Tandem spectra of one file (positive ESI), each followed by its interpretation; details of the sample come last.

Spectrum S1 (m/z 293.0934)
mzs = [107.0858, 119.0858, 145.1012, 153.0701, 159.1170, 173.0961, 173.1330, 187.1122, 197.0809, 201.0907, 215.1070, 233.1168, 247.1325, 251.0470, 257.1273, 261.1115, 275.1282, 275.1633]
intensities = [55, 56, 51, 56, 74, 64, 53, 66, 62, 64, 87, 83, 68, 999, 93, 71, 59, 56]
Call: Likely calcium adduct ion: CaC13H19NO4+. Confidence 0.55. RT = 7.0 min

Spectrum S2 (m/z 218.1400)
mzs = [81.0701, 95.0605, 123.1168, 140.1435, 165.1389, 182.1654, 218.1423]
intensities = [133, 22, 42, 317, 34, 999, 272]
assignment = ["C6H9+ (loss of C4H12ClN3)", "", "C9H15+ (loss of CH6ClN3)", "C9H18N+ (loss of CH3ClN2)", "", "C10H20N3+ (loss of HCl)", "precursor"]
Call: Likely formula C10H20ClN3 ([M+H]+, ion C10H21ClN3+). Confidence 0.77. RT = 7.0 min

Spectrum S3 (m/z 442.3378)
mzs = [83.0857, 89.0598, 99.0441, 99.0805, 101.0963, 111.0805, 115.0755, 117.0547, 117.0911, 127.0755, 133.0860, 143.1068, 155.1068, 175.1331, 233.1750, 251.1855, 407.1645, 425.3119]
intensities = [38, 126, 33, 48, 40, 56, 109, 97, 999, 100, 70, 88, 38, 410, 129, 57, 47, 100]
assignment = ["", "C4H9O2+ from *COC(C)CO", "", "C6H11O+", "", "C7H11O+", "C6H11O2+", "C5H9O3+", "C6H13O2+", "C7H11O2+", "C6H13O3+", "C8H15O2+", "", "C9H19O3+", "C12H25O4+", "C12H27O5+ (loss of C9H21NO3)", "", "C21H45O8+ (loss of NH3)"]
Call: Likely PPG (7), CC(O)COC(C)COC(C)COC(C)COC(C)COC(C)COC(C)CO (C21H44O8, [M+NH4]+). Likely class: Organooxygen compounds. Confidence 0.72. RT = 7.0 min.
Ranked candidates for C21H44O8 [M+NH4]+: 0.72 PPG (7), CC(O)COC(C)COC(C)COC(C)COC(C)COC(C)COC(C)CO; 0.04 CC(O)COCC(C)OCC(C)OCC(C)OCC(C)OCC(C)OCC(C)O; 0.24 something else

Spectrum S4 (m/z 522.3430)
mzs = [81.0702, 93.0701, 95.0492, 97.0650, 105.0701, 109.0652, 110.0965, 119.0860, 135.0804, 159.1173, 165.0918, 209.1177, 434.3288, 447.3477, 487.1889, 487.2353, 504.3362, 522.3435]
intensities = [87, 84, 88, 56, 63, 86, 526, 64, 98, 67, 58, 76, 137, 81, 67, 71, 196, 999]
assignment = ["C6H9+", "C7H9+", "C6H7O+", "C6H9O+", "C8H9+", "C7H9O+", "C7H12N+", "C9H11+", "C9H11O+", "C12H15+", "C10H13O2+", "C12H17O3+", "", "C28H47O4+ (loss of CHNO3)", "", "", "", "precursor"]
Call: Likely formula C29H47NO7 ([M+H]+, ion C29H48NO7+). Confidence 0.76. RT = 7.0 min

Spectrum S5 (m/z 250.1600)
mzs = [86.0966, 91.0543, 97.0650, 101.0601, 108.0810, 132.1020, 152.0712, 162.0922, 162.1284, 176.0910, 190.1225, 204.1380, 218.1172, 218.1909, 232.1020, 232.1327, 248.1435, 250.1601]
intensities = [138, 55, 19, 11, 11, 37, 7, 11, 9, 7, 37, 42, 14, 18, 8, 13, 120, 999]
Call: Ion formula C18H20N+; adduct and structure open. A better scan would help confirm this. RT = 7.0 min

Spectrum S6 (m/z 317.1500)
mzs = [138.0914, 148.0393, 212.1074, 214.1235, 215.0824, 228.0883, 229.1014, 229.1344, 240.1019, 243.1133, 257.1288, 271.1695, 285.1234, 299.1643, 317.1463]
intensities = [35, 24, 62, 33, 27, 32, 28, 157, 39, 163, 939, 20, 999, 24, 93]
assignment = ["", "", "C14H14NO+ (loss of C3H7NO3)", "", "", "", "", "C14H17N2O+ (loss of C3H4O3)", "", "C14H15N2O2+ (loss of C3H6O2)", "C15H17N2O2+ (loss of C2H4O2)", "", "C16H17N2O3+ (loss of CH4O)", "", "precursor"]
Call: Likely formula C17H20N2O4 ([M+H]+, ion C17H21N2O4+). Confidence 0.84. RT = 7.0 min

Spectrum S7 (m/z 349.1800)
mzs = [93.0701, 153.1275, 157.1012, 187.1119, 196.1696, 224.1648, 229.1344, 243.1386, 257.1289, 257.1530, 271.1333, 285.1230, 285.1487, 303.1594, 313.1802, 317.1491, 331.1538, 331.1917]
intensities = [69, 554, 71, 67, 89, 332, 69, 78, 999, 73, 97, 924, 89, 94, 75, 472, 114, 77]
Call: Reads as metal adduct ion. Confidence 0.55. RT = 7.0 min

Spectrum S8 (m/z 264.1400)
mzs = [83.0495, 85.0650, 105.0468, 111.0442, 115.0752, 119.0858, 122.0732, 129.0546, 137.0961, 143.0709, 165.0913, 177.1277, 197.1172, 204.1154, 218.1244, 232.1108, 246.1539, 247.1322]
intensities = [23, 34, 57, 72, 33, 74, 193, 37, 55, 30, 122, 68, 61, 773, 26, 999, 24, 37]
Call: By mass alone: 137.0961 C9H13O+, 119.0858 C9H11+. RT = 7.0 min

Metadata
Source given for the study: environmental samples
Mass spectrometer: Q Exactive
Study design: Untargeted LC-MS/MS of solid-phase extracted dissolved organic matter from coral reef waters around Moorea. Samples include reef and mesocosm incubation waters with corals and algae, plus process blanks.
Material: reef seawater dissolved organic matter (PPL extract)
Setting: coral reef, Moorea
Extract: solid-phase extraction (PPL)
Study: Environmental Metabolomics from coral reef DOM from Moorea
